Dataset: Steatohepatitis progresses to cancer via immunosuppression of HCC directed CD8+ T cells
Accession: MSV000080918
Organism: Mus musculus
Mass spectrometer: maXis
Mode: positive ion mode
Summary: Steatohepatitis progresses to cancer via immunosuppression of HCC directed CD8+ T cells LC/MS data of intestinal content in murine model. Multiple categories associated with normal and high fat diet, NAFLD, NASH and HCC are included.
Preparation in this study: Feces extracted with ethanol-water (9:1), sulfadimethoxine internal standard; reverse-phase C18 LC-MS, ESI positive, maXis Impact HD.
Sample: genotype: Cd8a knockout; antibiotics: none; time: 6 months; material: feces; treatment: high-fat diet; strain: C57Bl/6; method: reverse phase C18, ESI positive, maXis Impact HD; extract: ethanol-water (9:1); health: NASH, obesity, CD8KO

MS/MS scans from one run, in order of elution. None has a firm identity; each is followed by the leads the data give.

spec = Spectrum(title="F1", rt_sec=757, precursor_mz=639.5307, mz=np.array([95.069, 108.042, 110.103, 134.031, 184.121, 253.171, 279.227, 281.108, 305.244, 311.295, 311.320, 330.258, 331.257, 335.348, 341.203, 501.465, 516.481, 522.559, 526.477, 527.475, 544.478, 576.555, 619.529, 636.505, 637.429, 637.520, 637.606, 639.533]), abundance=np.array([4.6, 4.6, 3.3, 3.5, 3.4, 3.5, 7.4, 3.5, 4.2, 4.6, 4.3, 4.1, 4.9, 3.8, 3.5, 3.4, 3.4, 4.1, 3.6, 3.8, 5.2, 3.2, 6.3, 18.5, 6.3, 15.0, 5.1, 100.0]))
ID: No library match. No confident formula. Mass differences fit HF to 619.529.

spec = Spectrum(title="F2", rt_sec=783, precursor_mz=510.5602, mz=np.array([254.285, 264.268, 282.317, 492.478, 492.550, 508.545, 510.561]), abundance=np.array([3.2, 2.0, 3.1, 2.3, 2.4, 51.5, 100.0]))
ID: Ion formula C34H72NO+; adduct and structure open.

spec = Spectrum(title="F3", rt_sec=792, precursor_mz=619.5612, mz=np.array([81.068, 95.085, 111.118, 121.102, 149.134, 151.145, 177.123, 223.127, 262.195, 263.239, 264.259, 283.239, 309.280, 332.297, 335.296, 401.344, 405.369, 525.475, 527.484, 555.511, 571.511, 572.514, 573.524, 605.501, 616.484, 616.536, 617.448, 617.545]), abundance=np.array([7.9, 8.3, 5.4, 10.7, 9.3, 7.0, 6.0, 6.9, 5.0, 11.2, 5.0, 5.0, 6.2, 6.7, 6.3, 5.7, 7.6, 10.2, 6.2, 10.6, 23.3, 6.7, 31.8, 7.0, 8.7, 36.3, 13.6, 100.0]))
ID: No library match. No confident formula. Low-mass fragments fit 149.134 C11H17+, 121.102 C9H13+, 111.118 C8H15+.

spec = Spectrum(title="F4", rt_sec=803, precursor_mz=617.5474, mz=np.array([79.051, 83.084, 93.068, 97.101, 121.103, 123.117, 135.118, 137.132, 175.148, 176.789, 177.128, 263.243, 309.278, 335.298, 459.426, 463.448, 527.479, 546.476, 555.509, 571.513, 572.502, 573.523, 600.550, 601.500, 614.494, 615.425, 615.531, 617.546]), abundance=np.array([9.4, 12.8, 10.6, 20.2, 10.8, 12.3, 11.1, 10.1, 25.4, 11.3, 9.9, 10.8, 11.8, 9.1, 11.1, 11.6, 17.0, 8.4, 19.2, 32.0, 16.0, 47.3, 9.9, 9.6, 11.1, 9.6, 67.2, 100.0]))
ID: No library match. No confident formula. Low-mass fragments fit 135.118 C10H15+, 123.117 C9H15+, 97.101 C7H13+.

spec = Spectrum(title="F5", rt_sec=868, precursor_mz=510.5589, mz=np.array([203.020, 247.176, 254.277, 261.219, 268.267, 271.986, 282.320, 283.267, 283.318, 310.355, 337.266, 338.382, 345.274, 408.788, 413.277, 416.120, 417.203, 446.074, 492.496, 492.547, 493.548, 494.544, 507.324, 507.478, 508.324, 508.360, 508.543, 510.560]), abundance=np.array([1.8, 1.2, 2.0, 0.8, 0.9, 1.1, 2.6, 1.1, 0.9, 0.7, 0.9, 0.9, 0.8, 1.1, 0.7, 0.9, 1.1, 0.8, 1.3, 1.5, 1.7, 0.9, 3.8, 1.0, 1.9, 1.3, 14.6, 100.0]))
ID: Tentative composition C34H72NO+. A better scan would help confirm this.
